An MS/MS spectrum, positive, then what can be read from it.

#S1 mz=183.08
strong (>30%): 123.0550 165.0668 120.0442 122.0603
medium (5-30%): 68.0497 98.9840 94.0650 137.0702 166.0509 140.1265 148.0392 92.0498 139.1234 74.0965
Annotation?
Fragments with one fitting formula: 74.0965 C4H12N+. No formula scored well. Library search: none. Retention time: 10.8 min.

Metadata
Organism or sample type: Homo sapiens
Mass spectrometer: Q Exactive
Preparation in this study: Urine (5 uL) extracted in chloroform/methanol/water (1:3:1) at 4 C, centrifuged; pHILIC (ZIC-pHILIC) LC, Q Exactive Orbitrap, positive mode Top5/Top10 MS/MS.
Run details: material: urine; extract: chloroform/methanol/water (1:3:1); method: pHILIC, Q Exactive, positive mode MS/MS; clinical group: resistant hypertension patients; smoking: ExSmoker
Title: Urine LC-MS/MS data used for Antihypertensive Drug Screening Validation Study
